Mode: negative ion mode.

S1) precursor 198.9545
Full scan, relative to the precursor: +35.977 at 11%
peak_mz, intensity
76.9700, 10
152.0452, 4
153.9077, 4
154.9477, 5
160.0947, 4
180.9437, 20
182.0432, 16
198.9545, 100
Likely inorganic or metal-containing ion. Retention 452 s. CE 77.

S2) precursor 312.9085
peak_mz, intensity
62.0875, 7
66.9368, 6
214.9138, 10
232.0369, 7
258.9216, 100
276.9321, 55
Reads as silver adduct ion (AgC8H4N3O2S-). Retention 453 s. CE 77.

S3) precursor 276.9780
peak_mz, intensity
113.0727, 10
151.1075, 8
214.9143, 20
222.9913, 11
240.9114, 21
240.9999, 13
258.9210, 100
Likely inorganic or metal-containing ion. Retention 453 s. CE 77.

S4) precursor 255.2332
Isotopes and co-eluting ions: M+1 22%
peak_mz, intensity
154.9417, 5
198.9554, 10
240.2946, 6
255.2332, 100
Ion formula probably C16H31O2-. Retention 453 s. CE 77.

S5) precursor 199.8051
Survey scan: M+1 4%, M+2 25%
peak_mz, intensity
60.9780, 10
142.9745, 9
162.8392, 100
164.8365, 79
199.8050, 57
Likely inorganic or metal-containing ion. Retention 453 s. CE 77.

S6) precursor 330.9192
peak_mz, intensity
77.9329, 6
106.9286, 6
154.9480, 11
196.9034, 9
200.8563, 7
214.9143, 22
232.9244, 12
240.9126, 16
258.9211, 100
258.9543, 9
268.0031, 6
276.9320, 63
Likely inorganic or metal-containing ion. Retention 453 s. CE 77.

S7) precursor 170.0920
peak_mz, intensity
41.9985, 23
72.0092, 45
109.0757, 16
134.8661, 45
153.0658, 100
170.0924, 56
Mass differences fit NH3 to 153.0658. Formula: undetermined. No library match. Retention 453 s. CE 77.

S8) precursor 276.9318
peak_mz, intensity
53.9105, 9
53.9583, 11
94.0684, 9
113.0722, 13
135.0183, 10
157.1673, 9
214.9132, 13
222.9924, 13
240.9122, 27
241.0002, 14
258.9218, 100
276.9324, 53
Mass differences fit H2O to 258.9218. Formula: undetermined. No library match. The spectrum may be mixed. Retention 453 s. CE 77.

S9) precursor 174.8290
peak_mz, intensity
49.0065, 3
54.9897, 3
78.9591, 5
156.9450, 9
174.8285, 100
Likely inorganic or metal-containing ion. Retention 454 s. CE 77.

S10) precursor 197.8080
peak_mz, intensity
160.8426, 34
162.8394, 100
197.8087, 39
Likely inorganic or metal-containing ion. Retention 454 s. CE 77.

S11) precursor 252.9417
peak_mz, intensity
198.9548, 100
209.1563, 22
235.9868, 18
Likely inorganic or metal-containing ion. A better scan would help confirm this. Retention 454 s. CE 77.

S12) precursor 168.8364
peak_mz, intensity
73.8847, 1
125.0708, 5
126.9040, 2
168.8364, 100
Likely inorganic or metal-containing ion. A better scan would help confirm this. Retention 454 s. CE 77.

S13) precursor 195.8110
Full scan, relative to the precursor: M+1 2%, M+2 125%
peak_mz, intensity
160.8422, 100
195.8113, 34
Likely inorganic or metal-containing ion. A better scan would help confirm this. Retention 455 s. CE 77.

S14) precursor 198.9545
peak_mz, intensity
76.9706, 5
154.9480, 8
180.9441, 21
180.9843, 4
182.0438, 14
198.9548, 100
Likely inorganic or metal-containing ion. Retention 455 s. CE 77.

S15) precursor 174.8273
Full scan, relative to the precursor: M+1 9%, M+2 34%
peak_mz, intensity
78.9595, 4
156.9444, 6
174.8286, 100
Likely inorganic or metal-containing ion. A better scan would help confirm this. Retention 455 s. CE 77.

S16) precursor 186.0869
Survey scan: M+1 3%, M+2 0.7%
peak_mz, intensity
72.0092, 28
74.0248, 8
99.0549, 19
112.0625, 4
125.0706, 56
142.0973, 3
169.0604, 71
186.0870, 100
Mass differences fit NH3 to 169.0604. Formula: undetermined. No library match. Retention 456 s. CE 77.

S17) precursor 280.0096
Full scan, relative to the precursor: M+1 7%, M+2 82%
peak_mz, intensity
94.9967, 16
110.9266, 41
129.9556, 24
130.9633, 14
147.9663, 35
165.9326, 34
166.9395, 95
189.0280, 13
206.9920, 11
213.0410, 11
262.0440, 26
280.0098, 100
Likely inorganic or metal-containing ion. Retention 456 s. CE 77.

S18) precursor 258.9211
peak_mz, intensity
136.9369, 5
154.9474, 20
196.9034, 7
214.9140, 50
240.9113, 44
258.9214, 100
Likely inorganic or metal-containing ion. Retention 456 s. CE 77.

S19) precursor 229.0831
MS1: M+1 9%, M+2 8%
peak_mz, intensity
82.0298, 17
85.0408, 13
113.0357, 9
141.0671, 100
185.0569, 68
Likely CC(O)C(NC(=O)C1CCC(=O)N1)C(=O)O or a close isomer (C9H14N2O5, [M-H]-). Class: Carboxylic acids and derivatives. Retention 457 s. CE 77.
Peak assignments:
- 185.0569: C7H9N2O4- (loss of C2H4O)
- 141.0671: C6H9N2O2- (loss of C3H4O3)
- 113.0357: C4H5N2O2- (loss of C5H8O3)
- 85.0408: C3H5N2O- (loss of C6H8O4)
- 82.0298: C4H4NO- (loss of C5H9NO4)
Structure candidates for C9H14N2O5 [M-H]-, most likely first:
- CC(O)C(NC(=O)C1CCC(=O)N1)C(=O)O: 0.73
- none of these: 0.27

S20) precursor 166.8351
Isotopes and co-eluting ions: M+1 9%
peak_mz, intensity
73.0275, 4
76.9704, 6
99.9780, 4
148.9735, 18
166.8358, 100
Likely inorganic or metal-containing ion. Retention 457 s. CE 77.

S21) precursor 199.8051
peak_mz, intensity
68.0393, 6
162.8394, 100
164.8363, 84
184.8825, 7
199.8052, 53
Likely inorganic or metal-containing ion. A better scan would help confirm this. Retention 457 s. CE 77.

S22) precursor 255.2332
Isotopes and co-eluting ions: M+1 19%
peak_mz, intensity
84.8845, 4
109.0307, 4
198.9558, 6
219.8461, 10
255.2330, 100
Ion formula probably C16H31O2-. Retention 457 s. CE 77.

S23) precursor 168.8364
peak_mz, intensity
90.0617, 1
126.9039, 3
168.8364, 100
Likely inorganic or metal-containing ion. A better scan would help confirm this. Retention 458 s. CE 77.

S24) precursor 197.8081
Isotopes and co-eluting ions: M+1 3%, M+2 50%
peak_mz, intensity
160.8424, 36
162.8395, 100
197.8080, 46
Likely inorganic or metal-containing ion. A better scan would help confirm this. Retention 458 s. CE 77.

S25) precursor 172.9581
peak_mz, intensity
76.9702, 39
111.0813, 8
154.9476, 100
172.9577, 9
Likely inorganic or metal-containing ion. A better scan would help confirm this. The spectrum may be mixed. Retention 458 s. CE 77.

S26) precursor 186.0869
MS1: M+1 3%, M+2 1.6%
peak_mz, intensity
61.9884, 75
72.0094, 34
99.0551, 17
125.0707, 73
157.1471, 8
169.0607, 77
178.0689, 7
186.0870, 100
Mass differences fit NH3 to 169.0607. Formula: undetermined. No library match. Retention 459 s. CE 77.

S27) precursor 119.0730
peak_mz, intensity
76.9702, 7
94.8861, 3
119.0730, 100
Likely inorganic or metal-containing ion. A better scan would help confirm this. Retention 460 s. CE 77.

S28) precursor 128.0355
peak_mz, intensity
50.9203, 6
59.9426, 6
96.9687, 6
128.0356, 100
Ion formula probably C5H6NO3-. Retention 460 s. CE 77.

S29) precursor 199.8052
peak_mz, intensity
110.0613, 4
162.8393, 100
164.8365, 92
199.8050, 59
Likely inorganic or metal-containing ion. A better scan would help confirm this. Retention 461 s. CE 77.

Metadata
Sample origin: Escherichia coli
Acquired on: Thermo Orbitrap Exploris 240
Sample: dose: 4x MIC; time: 2 h; material: bacterial cell pellet; strain: clinical isolate
Title: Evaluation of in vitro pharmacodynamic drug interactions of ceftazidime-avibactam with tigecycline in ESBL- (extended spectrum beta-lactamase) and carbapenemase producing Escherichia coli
